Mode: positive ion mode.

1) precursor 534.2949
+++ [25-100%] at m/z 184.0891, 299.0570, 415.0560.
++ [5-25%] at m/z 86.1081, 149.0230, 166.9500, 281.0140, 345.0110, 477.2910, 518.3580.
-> Ion formula C24H50KNO7P+; adduct and structure open. This scan alone may not settle the call. Some main peaks are unassigned, so the spectrum may be mixed. tR 960 s.

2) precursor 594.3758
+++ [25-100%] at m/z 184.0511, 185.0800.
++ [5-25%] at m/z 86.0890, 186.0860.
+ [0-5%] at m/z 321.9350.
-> Likely the lipid PC 21:1;O (C29H56NO9P, [M+H]+). This scan alone may not settle the call. tR 960 s.
Peaks:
  185.0800 = C9H13O4+

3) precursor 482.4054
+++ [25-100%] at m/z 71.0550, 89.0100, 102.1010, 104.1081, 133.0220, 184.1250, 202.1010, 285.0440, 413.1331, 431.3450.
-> Best ion formula, uncertain: C25H56NO7+. This scan alone may not settle the call. Some main peaks are unassigned, so the spectrum may be mixed. tR 960 s.

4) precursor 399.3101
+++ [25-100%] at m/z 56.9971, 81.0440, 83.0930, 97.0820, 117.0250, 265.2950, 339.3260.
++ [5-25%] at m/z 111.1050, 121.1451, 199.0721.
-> Ion formula C23H43O5+; adduct and structure open. This scan alone may not settle the call. Some main peaks are unassigned, so the spectrum may be mixed. tR 961 s.

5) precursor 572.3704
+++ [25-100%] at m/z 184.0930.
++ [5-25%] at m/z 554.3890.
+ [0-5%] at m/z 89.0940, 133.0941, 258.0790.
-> Ion formula C30H55NO7P+; adduct and structure open. This scan alone may not settle the call. tR 961 s.

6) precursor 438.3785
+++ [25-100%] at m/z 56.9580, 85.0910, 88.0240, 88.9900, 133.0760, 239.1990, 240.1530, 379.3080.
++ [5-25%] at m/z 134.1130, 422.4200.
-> Ion formula C23H52NO6+; adduct and structure open. This scan alone may not settle the call. Some main peaks are unassigned, so the spectrum may be mixed. tR 961 s.

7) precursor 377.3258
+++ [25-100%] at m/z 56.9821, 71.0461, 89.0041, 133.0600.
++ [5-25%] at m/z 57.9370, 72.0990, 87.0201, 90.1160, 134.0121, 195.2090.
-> Ion formula C21H45O5+; adduct and structure open. This scan alone may not settle the call. Some main peaks are unassigned, so the spectrum may be mixed. tR 961 s.

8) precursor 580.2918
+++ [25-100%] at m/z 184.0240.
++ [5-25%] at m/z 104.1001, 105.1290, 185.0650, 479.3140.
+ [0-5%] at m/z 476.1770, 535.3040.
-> Tentative formulas, best first: C33H42NO8+, score 0.15. tR 961 s.

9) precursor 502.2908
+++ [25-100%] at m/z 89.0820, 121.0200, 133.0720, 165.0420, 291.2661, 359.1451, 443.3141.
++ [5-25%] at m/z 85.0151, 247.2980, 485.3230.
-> No confident match or formula. tR 961 s.

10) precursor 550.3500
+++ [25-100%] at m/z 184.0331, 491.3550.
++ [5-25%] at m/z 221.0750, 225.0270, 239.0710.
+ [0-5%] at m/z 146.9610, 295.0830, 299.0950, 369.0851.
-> Ion formula C27H53NO8P+; adduct and structure open. This scan alone may not settle the call. tR 963 s.

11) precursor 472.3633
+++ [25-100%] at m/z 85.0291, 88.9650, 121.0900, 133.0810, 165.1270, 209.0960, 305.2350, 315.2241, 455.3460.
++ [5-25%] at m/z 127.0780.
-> Not annotated. tR 963 s.

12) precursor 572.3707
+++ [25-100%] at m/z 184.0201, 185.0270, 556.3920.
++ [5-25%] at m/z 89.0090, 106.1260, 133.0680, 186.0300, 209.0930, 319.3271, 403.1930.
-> Ion formula C30H55NO7P+; adduct and structure open. This scan alone may not settle the call. Some main peaks are unassigned, so the spectrum may be mixed. tR 963 s.

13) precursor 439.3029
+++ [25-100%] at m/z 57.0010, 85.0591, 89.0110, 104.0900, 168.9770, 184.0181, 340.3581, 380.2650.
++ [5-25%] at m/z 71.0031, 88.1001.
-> Ion formula C23H44NaO6+; adduct and structure open. This scan alone may not settle the call. Some main peaks are unassigned, so the spectrum may be mixed. tR 963 s.

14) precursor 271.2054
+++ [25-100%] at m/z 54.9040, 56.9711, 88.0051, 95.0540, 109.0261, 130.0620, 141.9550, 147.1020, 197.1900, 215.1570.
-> Ion formula C19H27O+; adduct and structure open. This scan alone may not settle the call. Some main peaks are unassigned, so the spectrum may be mixed. tR 964 s.

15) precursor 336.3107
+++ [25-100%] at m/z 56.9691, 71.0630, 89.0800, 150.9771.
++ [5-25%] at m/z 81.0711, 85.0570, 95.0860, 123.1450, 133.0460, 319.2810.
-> Best ion formula, uncertain: C18H42NO4+. This spectrum alone may not be enough to confirm it. tR 964 s.

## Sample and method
Organism: Homo sapiens
Acquired on: Orbitrap Eclipse
This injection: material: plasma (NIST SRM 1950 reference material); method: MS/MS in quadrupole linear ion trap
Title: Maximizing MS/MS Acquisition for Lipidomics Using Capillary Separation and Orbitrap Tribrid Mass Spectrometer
Keywords: lipidomics, nanoLC, tribrid instrument
